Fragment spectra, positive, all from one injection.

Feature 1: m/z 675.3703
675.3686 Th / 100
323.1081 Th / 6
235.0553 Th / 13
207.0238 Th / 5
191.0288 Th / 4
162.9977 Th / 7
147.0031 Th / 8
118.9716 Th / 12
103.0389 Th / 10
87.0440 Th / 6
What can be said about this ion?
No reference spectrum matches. No confident formula. Low-mass fragments fit 103.0389 C4H7O3+, 87.0440 C4H7O2+. tR 510 s.

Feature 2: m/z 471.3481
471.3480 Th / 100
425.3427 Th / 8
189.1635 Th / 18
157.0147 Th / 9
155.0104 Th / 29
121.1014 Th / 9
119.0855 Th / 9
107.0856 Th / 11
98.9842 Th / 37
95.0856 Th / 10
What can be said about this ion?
Ion formula C30H47O4+; adduct and structure open. (p = 1.00). tR 473 s.
Assigned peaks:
  471.3480 = C30H47O4+ (precursor)
  425.3427 = C29H45O2+
  189.1635 = C14H21+
  119.0855 = C9H11+
  107.0856 = C8H11+
  95.0856 = C7H11+

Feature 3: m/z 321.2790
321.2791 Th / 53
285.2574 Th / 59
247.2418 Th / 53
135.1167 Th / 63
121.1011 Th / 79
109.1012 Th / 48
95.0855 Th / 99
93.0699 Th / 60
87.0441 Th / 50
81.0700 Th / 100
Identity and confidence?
A weak lead: FA 21:3, C21H36O2, [M+H]+. (p = 0.57). tR 504 s.
Assigned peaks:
  321.2791 = C21H37O2+ (precursor)
  285.2574 = C21H33+
  247.2418 = C18H31+
  109.1012 = C8H13+
  95.0855 = C7H11+
  93.0699 = C7H9+
  87.0441 = C4H7O2+
  81.0700 = C6H9+

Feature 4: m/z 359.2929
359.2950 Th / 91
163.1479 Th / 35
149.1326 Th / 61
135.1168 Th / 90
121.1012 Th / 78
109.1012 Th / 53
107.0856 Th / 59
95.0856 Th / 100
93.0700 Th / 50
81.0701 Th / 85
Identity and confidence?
[M+H-H2O]+ of C24H40O3; probably Lithocholic acid, CC(CCC(=O)O)C1CCC2C3CCC4CC(O)CCC4(C)C3CCC12C or a near isomer. Class: Steroids and steroid derivatives. (p = 0.83). tR 532 s.
Assigned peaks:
  359.2950 = C24H39O2+ (precursor)
  163.1479 = C12H19+
  149.1326 = C11H17+
  109.1012 = C8H13+
  107.0856 = C8H11+
  95.0856 = C7H11+
  93.0700 = C7H9+
  81.0701 = C6H9+
Structure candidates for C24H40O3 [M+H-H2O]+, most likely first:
  Lithocholic acid, CC(CCC(=O)O)C1CCC2C3CCC4CC(O)CCC4(C)C3CCC12C 30%
  CC(CCC(=O)O)C1CCC2C3CCC4CCCC(O)C4(C)C3CCC12C 4%
  7alpha-Hydroxy-5beta-cholan-24-oic Acid, CC(CCC(=O)O)C1CCC2C3C(O)CC4CCCCC4(C)C3CCC12C 3%
  not listed 63%

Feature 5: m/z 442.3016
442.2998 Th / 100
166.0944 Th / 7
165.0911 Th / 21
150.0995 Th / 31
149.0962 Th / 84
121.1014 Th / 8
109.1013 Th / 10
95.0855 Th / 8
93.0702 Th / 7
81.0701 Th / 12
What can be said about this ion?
Tentatively Maxacalcitol, C=C1C(=CC=C2CCCC3(C)C2CCC3C(C)OCCC(C)(C)O)CC(O)CC1O (C26H42O4, [M+Na]+). The selected precursor is its M+1 isotope peak. (p = 0.51). tR 473 s.

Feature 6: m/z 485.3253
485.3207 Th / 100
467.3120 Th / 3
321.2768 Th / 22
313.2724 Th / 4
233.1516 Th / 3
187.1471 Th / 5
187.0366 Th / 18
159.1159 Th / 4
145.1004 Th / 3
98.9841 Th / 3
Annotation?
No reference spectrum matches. No confident formula. tR 478 s.

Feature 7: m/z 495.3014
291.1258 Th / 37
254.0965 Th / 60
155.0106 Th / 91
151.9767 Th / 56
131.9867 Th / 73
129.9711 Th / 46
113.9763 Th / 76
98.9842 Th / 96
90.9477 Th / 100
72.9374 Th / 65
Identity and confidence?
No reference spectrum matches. No confident formula. tR 482 s.

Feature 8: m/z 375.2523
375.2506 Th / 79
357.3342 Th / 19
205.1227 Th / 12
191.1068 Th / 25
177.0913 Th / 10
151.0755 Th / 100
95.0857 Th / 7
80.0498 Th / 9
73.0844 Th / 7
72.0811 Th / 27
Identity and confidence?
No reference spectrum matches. No confident formula. Low-mass fragments fit 151.0755 C9H11O2+, 95.0857 C7H11+, 80.0498 C5H6N+, 72.0811 C4H10N+. tR 500 s.

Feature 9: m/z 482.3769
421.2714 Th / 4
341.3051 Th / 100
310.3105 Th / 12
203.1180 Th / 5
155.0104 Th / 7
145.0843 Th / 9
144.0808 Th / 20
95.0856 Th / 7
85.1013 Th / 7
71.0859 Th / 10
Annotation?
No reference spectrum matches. No confident formula. Low-mass fragments fit 144.0808 C10H10N+, 95.0856 C7H11+, 85.1013 C6H13+, 71.0859 C5H11+. tR 483 s.

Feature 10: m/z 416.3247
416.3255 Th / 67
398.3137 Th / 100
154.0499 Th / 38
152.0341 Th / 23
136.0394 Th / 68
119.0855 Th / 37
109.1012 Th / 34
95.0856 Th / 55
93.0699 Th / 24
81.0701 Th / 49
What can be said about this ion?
Ion formula probably C27H43O3+. The selected precursor is its M+1 isotope peak. (p = 0.71). tR 482 s.

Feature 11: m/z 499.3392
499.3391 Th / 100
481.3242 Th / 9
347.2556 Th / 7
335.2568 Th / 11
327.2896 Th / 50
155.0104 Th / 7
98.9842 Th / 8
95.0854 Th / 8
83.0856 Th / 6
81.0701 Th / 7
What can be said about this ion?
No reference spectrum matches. Candidate ion formulas, none certain: C29H48NaO5+ (score 0.27, explains 78%); C24H52O8P+ (score 0.12, explains 68%). Low-mass fragments fit 95.0854 C7H11+, 83.0856 C6H11+, 81.0701 C6H9+. tR 473 s.

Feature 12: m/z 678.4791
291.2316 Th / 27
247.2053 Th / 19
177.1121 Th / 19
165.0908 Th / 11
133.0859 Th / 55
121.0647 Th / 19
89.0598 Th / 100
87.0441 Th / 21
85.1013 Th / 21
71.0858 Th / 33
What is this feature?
[M+NH4]+ of C35H64O11; a weak lead is CCCCCCCCCc1ccc(OCCOCCOCCOCCOCCOCCOCCOCCOCCOCCO)cc1 or something close to it. Class: Phenol ethers. (p = 0.52). tR 507 s.
Assigned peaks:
  291.2316 = C19H31O2+
  247.2053 = C17H27O+
  177.1121 = C8H17O4+
  165.0908 = C10H13O2+
  133.0859 = C6H13O3+
  121.0647 = C8H9O+
  89.0598 = C4H9O2+
  87.0441 = C4H7O2+
  85.1013 = C6H13+
  71.0858 = C5H11+
Structure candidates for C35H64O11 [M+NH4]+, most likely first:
  CCCCCCCCCc1ccc(OCCOCCOCCOCCOCCOCCOCCOCCOCCOCCO)cc1 9%
  CCCCCCC(C)(C)c1ccc(OCCOCCOCCOCCOCCOCCOCCOCCOCCOCCO)cc1 9%
  CC(C)CC(C)CC(C)c1ccc(OCCOCCOCCOCCOCCOCCOCCOCCOCCOCCO)cc1 6%
  not listed 76%

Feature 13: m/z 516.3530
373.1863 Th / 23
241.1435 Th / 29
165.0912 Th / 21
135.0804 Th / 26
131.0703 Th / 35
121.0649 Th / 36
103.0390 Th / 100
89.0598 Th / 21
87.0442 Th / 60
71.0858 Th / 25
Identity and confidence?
[M+NH4]+ of C27H46O8; a weak lead is CCCCCCCCCc1ccc(OCCOCCOCCOCCOCCOCC(=O)O)cc1 or something close to it. (p = 0.52). tR 512 s.
Assigned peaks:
  373.1863 = C18H29O8+
  241.1435 = C13H21O4+
  165.0912 = C10H13O2+
  135.0804 = C9H11O+
  131.0703 = C6H11O3+
  121.0649 = C8H9O+
  103.0390 = C4H7O3+
  87.0442 = C4H7O2+
  71.0858 = C5H11+
Structure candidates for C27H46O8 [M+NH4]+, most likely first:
  CCCCCCCCCc1ccc(OCCOCCOCCOCCOCCOCC(=O)O)cc1 25%
  CCC(C)CCC(CC)c1ccc(OCCOCCOCCOCCOCCOCC(=O)O)cc1 8%
  not listed 67%

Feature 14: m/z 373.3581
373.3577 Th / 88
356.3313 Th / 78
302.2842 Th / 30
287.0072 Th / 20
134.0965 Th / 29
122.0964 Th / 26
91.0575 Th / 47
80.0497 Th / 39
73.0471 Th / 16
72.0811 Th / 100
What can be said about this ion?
Ion formula probably C25H45N2+. (p = 0.76). tR 501 s.
Assigned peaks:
  373.3577 = C25H45N2+ (precursor)
  356.3313 = C25H42N+
  302.2842 = C21H36N+
  134.0965 = C9H12N+
  122.0964 = C8H12N+
  80.0497 = C5H6N+
  72.0811 = C4H10N+

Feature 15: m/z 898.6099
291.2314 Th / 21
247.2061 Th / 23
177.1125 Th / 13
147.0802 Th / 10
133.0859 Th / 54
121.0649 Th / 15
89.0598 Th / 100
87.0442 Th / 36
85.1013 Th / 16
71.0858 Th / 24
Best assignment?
[M+NH4]+ of C45H84O16; a weak lead is CCCCCCCCCc1ccc(OCCOCCOCCOCCOCCOCCOCCOCCOCCOCCOCCOCCOCCOCCOCCO)cc1 or something close to it. (p = 0.52). tR 496 s.
Assigned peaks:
  291.2314 = C19H31O2+
  247.2061 = C17H27O+
  177.1125 = C8H17O4+
  147.0802 = C10H11O+
  133.0859 = C6H13O3+
  121.0649 = C8H9O+
  89.0598 = C4H9O2+
  87.0442 = C4H7O2+
  85.1013 = C6H13+
  71.0858 = C5H11+
Structure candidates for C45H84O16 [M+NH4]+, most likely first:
  CCCCCCCCCc1ccc(OCCOCCOCCOCCOCCOCCOCCOCCOCCOCCOCCOCCOCCOCCOCCO)cc1 22%
  CCC(C)CCC(CC)c1ccc(OCCOCCOCCOCCOCCOCCOCCOCCOCCOCCOCCOCCOCCOCCOCCO)cc1 4%
  not listed 74%

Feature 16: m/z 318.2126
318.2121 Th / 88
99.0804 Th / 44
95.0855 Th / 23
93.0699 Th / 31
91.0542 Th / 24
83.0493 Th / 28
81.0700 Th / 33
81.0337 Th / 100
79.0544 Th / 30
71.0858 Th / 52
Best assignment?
Likely formula C18H30O3 ([M+Na]+, ion C18H30NaO3+). The selected precursor is its M+1 isotope peak. (p = 0.79). tR 486 s.

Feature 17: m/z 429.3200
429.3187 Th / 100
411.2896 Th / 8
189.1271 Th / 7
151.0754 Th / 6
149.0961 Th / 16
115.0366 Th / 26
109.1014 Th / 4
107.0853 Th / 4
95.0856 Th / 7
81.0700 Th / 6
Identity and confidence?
Ion formula probably C22H46NaO6+. A better scan would help confirm this. (p = 0.65). tR 485 s.
Assigned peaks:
  429.3187 = C22H46NaO6+ (precursor)
  189.1271 = C13H17O+
  151.0754 = C9H11O2+
  149.0961 = C10H13O+
  115.0366 = C3H8NaO3+
  109.1014 = C8H13+
  107.0853 = C8H11+
  95.0856 = C7H11+
  81.0700 = C6H9+

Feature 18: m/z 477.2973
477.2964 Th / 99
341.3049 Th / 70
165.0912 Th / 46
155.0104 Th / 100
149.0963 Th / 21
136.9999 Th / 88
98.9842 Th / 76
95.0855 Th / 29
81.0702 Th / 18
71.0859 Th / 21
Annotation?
Likely the lipid LPG 18:0 (C24H49O9P, [M+H-2H2O]+). A better scan would help confirm this. (p = 0.72). tR 539 s.
Assigned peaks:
  477.2964 = C24H46O7P+ (precursor)
  341.3049 = C21H41O3+
  165.0912 = C10H13O2+
  155.0104 = C3H8O5P+
  149.0963 = C10H13O+
  136.9999 = C3H6O4P+
  98.9842 = H4O4P+
  95.0855 = C7H11+
  81.0702 = C6H9+
  71.0859 = C5H11+

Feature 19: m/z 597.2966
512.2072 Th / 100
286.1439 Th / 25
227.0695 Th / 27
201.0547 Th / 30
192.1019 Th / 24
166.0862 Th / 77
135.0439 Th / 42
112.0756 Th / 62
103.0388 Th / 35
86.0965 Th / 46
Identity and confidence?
[M+H]+ of C36H40N2O6; a weak lead is O=C(C1C(C=CC=Cc2ccc3c(c2)OCO3)C(C=Cc2ccc3c(c2)OCO3)C1C(=O)N1CCCCC1)N1CCCCC1 or something close to it. Class: Benzodioxoles. (p = 0.51). tR 527 s.
Assigned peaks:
  512.2072 = C31H30NO6+
  286.1439 = C17H20NO3+
  227.0695 = C14H11O3+
  201.0547 = C12H9O3+
  192.1019 = C11H14NO2+
  166.0862 = C9H12NO2+
  135.0439 = C8H7O2+
  112.0756 = C6H10NO+
  103.0388 = C4H7O3+
  86.0965 = C5H12N+
Structure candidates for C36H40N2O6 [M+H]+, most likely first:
  O=C(C1C(C=CC=Cc2ccc3c(c2)OCO3)C(C=Cc2ccc3c(c2)OCO3)C1C(=O)N1CCCCC1)N1CCCCC1 9%
  O=C(C1C=CC(C=Cc2ccc3c(c2)OCO3)C(C=Cc2ccc3c(c2)OCO3)C1C(=O)N1CCCCC1)N1CCCCC1 5%
  not listed 86%

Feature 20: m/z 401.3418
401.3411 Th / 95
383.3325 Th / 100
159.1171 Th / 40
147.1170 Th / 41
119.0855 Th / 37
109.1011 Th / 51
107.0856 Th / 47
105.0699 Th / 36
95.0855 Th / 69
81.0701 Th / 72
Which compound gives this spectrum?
Ion formula C27H45O2+; adduct and structure open. (p = 1.00). tR 511 s.
Assigned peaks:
  401.3411 = C27H45O2+ (precursor)
  159.1171 = C12H15+
  147.1170 = C11H15+
  119.0855 = C9H11+
  109.1011 = C8H13+
  107.0856 = C8H11+
  105.0699 = C8H9+
  95.0855 = C7H11+
  81.0701 = C6H9+
Structure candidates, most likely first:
  cholest-5-ene-3beta,7alpha,26-triol, CC(CO)CCCC(C)C1CCC2C3C(O)C=C4CC(O)CCC4(C)C3CCC12C as [M+H-H2O]+ 27%
  CC(CO)CCCC(C)C1CCC2C3=CCC4CC(=O)CCC4(C)C3CCC21C as [M+H]+ 13%
  25-epoxycholesterol, CC(CCC1OC1(C)C)C1CCC2C3CC=C4CC(O)CCC4(C)C3CCC12C as [M+H]+ 9%
  cholesta-5,7-dien-3beta,25-diol, CC(CCCC(C)(C)O)C1CCC2C3=CC=C4CC(O)CCC4(C)C3CCC21C as [M+H]+ 8%
  CC(CO)CCCC(C)C1CC(O)C2C3CC=C4CC(O)CCC4(C)C3CCC12C as [M+H-H2O]+ 7%
  not listed 36%

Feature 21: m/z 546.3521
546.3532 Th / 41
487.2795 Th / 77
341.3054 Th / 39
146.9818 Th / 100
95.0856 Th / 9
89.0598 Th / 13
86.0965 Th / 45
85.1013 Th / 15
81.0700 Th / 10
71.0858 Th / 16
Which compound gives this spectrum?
Likely formula C26H54NO7P ([M+Na]+, ion C26H54NNaO7P+). Class: Glycerophospholipids. (p = 0.98). tR 493 s.
Assigned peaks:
  546.3532 = C26H54NNaO7P+ (precursor)
  487.2795 = C23H45NaO7P+
  341.3054 = C21H41O3+
  146.9818 = C2H5NaO4P+
  95.0856 = C7H11+
  86.0965 = C5H12N+
  85.1013 = C6H13+
  81.0700 = C6H9+
  71.0858 = C5H11+

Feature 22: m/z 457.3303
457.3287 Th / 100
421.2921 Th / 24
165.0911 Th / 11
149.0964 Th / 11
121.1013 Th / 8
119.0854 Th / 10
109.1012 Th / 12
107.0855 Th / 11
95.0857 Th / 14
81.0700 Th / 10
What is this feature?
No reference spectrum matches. No confident formula. Low-mass fragments fit 149.0964 C10H13O+, 119.0854 C9H11+, 109.1012 C8H13+, 107.0855 C8H11+, 95.0857 C7H11+, 81.0700 C6H9+. tR 470 s.

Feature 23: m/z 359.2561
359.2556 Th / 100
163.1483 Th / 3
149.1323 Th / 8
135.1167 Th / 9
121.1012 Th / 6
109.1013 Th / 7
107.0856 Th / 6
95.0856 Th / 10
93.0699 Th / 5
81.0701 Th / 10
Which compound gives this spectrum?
Ion formula probably C21H36NaO3+. Another ion of the same compound would help confirm this. (p = 0.82). tR 532 s.
Assigned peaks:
  359.2556 = C21H36NaO3+ (precursor)
  163.1483 = C12H19+
  149.1323 = C11H17+
  109.1013 = C8H13+
  107.0856 = C8H11+
  95.0856 = C7H11+
  93.0699 = C7H9+
  81.0701 = C6H9+

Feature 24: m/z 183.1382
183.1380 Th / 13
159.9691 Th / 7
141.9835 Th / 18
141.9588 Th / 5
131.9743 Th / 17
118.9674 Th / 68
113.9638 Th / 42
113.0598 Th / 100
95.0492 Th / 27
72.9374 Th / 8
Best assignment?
Likely formula C11H18O2 ([M+H]+, ion C11H19O2+). Much of the strong signal is not assigned to this ion. tR 533 s.

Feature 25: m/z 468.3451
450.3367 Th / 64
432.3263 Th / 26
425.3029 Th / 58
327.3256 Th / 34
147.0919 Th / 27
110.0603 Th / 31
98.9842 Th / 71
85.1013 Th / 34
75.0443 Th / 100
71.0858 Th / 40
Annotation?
A weak lead: LPE O-18:0, C23H50NO6P, [M+H]+. (p = 0.56). tR 505 s.
Assigned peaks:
  425.3029 = C21H46O6P+
  327.3256 = C21H43O2+
  110.0603 = C6H8NO+
  98.9842 = H4O4P+
  85.1013 = C6H13+
  75.0443 = C3H7O2+
  71.0858 = C5H11+

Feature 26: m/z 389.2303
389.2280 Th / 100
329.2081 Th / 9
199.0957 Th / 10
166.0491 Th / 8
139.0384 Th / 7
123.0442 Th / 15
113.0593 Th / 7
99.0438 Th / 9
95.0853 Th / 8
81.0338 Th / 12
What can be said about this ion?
Ion formula probably C21H34NaO5+. (p = 0.77). tR 486 s.
Assigned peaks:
  389.2280 = C21H34NaO5+ (precursor)
  329.2081 = C19H30NaO3+
  199.0957 = C10H15O4+
  139.0384 = C7H7O3+
  123.0442 = C7H7O2+
  113.0593 = C6H9O2+
  99.0438 = C5H7O2+
  95.0853 = C7H11+
  81.0338 = C5H5O+

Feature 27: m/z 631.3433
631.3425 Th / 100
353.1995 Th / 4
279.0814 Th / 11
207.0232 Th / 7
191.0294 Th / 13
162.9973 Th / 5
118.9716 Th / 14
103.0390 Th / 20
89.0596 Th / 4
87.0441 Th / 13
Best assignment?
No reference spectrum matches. No confident formula. Low-mass fragments fit 103.0390 C4H7O3+, 89.0596 C4H9O2+, 87.0441 C4H7O2+. tR 511 s.

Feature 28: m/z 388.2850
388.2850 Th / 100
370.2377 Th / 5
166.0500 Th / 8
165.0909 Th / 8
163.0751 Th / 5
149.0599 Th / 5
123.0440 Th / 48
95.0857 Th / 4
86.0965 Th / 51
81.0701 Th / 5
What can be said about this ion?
Likely formula C24H37NO3 ([M+H]+, ion C24H38NO3+). (p = 0.74). tR 499 s.
Assigned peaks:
  388.2850 = C24H38NO3+ (precursor)
  166.0500 = C8H8NO3+
  165.0909 = C10H13O2+
  163.0751 = C10H11O2+
  149.0599 = C9H9O2+
  123.0440 = C7H7O2+
  95.0857 = C7H11+
  86.0965 = C5H12N+
  81.0701 = C6H9+
Structure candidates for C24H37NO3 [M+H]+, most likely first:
  O=C(C=CCCCCCCCCCCc1ccc(O)c(O)c1)N1CCCCC1 (in silico) 14%
  not listed 86%

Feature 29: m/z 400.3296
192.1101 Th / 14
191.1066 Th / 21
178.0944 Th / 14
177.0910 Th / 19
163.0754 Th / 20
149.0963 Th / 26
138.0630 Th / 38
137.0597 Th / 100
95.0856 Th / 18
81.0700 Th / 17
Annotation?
Likely formula C27H42O2 ([M+H]+, ion C27H43O2+). Class: Prenol lipids. The selected precursor is its M+1 isotope peak. (p = 0.70). tR 474 s.

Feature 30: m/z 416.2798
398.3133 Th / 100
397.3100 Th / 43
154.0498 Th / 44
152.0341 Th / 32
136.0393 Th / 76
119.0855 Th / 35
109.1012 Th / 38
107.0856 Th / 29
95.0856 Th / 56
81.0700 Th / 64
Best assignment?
Ion formula probably C25H38NO4+. The call may need more than this one scan. (p = 0.53). tR 481 s.
Assigned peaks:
  154.0498 = C7H8NO3+
  152.0341 = C7H6NO3+
  136.0393 = C7H6NO2+
  119.0855 = C9H11+
  109.1012 = C8H13+
  107.0856 = C8H11+
  95.0856 = C7H11+
  81.0700 = C6H9+
Structure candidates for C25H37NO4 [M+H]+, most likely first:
  CC1CC(C)C2C(C=CC(C3(C)OC3C)C2C(=O)C2=C(O)C(C(C)C)N(C)C2=O)C1 10%
  not listed 90%

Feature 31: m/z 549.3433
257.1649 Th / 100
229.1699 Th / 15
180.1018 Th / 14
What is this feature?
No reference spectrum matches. Candidate ion formulas, none certain: C32H45N4O4+ (score 0.08, explains 100%). tR 526 s.

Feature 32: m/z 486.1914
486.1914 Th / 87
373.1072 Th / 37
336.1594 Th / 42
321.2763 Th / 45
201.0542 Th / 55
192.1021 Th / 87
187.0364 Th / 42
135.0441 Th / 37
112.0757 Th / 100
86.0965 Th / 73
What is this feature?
Ion formula probably C29H28NO6+. (p = 0.53). tR 476 s.
Assigned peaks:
  486.1914 = C29H28NO6+ (precursor)
  373.1072 = C23H17O5+
  336.1594 = C21H22NO3+
  201.0542 = C12H9O3+
  192.1021 = C11H14NO2+
  135.0441 = C8H7O2+
  112.0757 = C6H10NO+
  86.0965 = C5H12N+

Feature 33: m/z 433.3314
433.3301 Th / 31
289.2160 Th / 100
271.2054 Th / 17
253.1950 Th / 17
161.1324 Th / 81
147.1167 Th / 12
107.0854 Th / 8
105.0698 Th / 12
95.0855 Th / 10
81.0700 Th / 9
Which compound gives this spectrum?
[M+H]+ of C27H44O4; probably Chlorogenin, CC1CCC2(OC1)OC1CC3C4CC(O)C5CC(O)CCC5(C)C4CCC3(C)C1C2C or a near isomer. (p = 0.81). tR 502 s.
Assigned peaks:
  433.3301 = C27H45O4+ (precursor)
  289.2160 = C19H29O2+
  271.2054 = C19H27O+
  161.1324 = C12H17+
  147.1167 = C11H15+
  107.0854 = C8H11+
  105.0698 = C8H9+
  95.0855 = C7H11+
  81.0700 = C6H9+
Structure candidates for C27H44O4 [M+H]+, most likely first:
  Gitogenin, CC1CCC2(OC1)OC1CC3C4CCC5CC(O)C(O)CC5(C)C4CCC3(C)C1C2C 19%
  CC1CCC2(OC1)OC1CC3C4CCC5C(O)C(O)CCC5(C)C4CCC3(C)C1C2C 11%
  Chlorogenin, CC1CCC2(OC1)OC1CC3C4CC(O)C5CC(O)CCC5(C)C4CCC3(C)C1C2C 7%
  5beta-spirostan-1beta,3alpha-diol, CC1CCC2(OC1)OC1CC3C4CCC5CC(O)CC(O)C5(C)C4CCC3(C)C1C2C 6%
  CC1CCC2(OC1)OC1CC3C4CC(O)C5CCC(O)CC5(C)C4CCC3(C)C1C2C 5%
  not listed 52%

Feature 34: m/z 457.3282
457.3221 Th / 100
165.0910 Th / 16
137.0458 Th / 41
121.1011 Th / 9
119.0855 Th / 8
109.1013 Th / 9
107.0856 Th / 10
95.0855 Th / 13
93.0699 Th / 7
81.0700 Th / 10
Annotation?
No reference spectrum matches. No confident formula. Low-mass fragments fit 137.0458 C5H5N4O+, 119.0855 C9H11+, 109.1013 C8H13+, 107.0856 C8H11+, 95.0855 C7H11+, 93.0699 C7H9+, 81.0700 C6H9+. tR 497 s.

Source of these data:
Listed for the study as a whole: Homo sapiens, Solanum lycopersicum
Mass spectrometer: Q Exactive
Method: C18-polar chromatography, positive mode, Q Exactive
Material: mixture of extracts
Extract: 70/30 methanol/water, SPE
Group: mixture percent fecal 1_fecal 2_tomato_serum: 50_50_0_0
Project: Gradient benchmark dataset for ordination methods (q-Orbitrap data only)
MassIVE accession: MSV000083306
